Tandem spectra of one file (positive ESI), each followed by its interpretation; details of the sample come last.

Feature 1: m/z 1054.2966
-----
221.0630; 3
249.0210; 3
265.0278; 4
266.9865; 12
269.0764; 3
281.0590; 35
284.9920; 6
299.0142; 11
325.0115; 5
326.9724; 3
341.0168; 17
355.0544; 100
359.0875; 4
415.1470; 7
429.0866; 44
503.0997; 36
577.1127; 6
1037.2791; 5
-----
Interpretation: Likely siloxane background ion. This scan alone may not settle the call. Retention 1512 s.

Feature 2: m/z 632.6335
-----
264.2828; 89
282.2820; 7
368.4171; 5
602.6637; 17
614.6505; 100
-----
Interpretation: The ion is C42H82NO2+. This scan alone may not settle the call. Some main peaks are unassigned, so the spectrum may be mixed. Retention 1527 s.

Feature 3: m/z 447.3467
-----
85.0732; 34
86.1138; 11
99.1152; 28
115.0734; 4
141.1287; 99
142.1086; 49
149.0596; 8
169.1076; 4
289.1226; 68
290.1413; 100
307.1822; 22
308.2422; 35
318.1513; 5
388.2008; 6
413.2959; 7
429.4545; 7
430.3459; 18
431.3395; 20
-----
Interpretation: Tentative composition C28H47O4+. Some main peaks are unassigned, so the spectrum may be mixed. Retention 1543 s.

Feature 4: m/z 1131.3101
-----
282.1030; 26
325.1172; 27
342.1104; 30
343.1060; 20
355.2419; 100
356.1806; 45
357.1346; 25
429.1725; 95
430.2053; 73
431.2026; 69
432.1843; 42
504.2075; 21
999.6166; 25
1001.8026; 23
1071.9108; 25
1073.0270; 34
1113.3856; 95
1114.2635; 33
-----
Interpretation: Likely siloxane background ion. This scan alone may not settle the call. Retention 1546 s.

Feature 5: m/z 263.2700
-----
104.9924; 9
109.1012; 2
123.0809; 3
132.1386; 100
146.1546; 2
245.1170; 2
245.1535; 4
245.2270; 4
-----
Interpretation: Tentative composition C14H35N2O2+. Retention 1571 s.
Peak formulas, by exact mass: 132.1386 C7H18NO+

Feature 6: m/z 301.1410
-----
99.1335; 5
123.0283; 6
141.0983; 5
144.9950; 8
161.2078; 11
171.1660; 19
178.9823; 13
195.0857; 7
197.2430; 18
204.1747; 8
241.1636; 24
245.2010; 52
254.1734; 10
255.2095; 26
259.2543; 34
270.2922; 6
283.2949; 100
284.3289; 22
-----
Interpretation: Tentative composition C16H22NaO4+. This scan alone may not settle the call. Some main peaks are unassigned, so the spectrum may be mixed. Retention 1579 s.

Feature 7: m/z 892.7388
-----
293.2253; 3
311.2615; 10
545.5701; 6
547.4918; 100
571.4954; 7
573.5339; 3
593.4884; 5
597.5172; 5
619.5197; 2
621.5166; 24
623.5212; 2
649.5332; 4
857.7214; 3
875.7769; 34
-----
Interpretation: The ion is C57H98NO6+. This scan alone may not settle the call. Retention 1586 s.

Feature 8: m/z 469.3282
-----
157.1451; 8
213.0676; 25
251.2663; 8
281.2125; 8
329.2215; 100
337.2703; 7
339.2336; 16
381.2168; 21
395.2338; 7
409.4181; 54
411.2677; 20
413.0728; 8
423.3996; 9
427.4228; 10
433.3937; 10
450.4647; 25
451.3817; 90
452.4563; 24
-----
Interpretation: Tentative composition C28H46NaO4+. Another ion of the same compound would help confirm this. Retention 1587 s.

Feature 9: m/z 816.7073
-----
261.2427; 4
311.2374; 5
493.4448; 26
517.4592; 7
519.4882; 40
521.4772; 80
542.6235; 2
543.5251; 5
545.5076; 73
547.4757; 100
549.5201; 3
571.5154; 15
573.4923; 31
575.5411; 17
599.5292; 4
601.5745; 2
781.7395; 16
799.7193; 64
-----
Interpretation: The ion is C51H94NO6+. Retention 1589 s.

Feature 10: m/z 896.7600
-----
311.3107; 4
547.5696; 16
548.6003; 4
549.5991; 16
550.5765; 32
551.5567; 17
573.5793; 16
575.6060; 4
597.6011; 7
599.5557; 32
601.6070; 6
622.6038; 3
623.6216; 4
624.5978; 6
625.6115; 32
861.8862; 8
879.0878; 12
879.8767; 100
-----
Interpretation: Tentative composition C57H100NO6+. The selected precursor is its M+2 isotope peak. Retention 1620 s.

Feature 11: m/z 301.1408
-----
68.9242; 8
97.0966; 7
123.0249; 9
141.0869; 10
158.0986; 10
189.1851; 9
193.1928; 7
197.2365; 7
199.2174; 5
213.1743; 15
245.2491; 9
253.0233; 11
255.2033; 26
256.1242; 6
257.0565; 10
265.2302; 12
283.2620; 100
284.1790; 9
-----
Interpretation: The ion is C16H22NaO4+. Another ion of the same compound would help confirm this. Some main peaks are unassigned, so the spectrum may be mixed. Retention 1625 s.

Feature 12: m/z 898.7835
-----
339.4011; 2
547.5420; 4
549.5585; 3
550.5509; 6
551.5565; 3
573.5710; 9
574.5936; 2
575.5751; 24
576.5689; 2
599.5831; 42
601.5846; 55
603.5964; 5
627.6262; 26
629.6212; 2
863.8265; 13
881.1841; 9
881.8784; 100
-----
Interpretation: Tentative composition C57H104NO6+. This scan alone may not settle the call. Retention 1645 s.

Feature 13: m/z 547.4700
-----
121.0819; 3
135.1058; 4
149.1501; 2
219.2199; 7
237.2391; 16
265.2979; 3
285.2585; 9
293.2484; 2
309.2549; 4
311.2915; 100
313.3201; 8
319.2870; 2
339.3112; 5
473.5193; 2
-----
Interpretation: The ion is C35H63O4+. This scan alone may not settle the call. Retention 1645 s.

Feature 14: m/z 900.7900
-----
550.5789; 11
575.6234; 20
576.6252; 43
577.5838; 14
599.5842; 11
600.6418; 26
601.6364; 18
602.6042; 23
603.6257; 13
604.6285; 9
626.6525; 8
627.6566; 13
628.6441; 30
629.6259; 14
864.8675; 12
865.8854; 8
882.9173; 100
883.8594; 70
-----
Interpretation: Tentative composition C57H104NO6+. The selected precursor is its M+2 isotope peak. Retention 1651 s.

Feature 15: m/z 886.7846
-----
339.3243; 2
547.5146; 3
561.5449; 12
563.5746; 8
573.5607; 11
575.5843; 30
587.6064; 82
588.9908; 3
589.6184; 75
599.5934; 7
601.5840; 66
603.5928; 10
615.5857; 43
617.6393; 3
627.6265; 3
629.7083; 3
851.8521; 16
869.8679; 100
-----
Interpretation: Tentative composition C56H104NO6+. Retention 1655 s.

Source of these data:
Source: Homo sapiens
MS platform: LTQ Orbitrap Velos
Study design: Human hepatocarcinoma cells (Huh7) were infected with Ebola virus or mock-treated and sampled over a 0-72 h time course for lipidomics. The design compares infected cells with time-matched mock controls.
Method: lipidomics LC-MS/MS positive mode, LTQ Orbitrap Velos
Extract: chloroform/methanol lipid phase (MPLEx)
Material: hepatocarcinoma cell line cells
Treatment: mock infection (no virus)
Time: 0 h
Dataset: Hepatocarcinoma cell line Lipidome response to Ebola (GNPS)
